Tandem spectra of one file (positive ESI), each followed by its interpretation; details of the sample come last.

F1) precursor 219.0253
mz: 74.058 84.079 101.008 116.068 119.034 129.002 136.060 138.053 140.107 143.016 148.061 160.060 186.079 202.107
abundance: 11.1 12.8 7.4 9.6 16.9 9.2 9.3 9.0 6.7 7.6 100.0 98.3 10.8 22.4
By mass alone: 74.058 C3H8NO+. Observed at 0.2 min.

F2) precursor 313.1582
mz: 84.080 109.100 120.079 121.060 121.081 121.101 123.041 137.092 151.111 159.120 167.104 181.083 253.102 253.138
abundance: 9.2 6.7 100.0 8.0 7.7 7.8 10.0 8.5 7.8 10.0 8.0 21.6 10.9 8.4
C15H25N2O3S+; most likely C15H24N2O3S as [M+H]+. No structure assigned. A better scan would help confirm this. Estimated probability 0.71. Observed at 3.7 min.
Peak assignments: 84.080 C5H10N+; 109.100 C8H13+; 120.079 C8H10N+; 121.060 C3H9N2O3+; 121.101 C9H13+; 151.111 C10H15O+

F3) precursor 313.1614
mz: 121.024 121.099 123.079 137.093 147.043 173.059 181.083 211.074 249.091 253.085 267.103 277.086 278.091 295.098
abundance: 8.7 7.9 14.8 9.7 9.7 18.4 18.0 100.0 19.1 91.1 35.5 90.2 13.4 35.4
Ion formula probably C14H26NaO6+. The call may need more than this one scan. Much of the strong signal is not assigned to this ion. Observed at 3.9 min.

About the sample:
Species named by the depositors: Homo sapiens
MS platform: maXis
Study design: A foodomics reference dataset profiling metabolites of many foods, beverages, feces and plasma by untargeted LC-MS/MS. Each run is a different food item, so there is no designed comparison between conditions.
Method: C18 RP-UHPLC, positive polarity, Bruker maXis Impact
Extract: ethanol
Dataset: CIAO C18-LC-MS/MS Positive Polarity
Keywords: fecal, plasma, food
MassIVE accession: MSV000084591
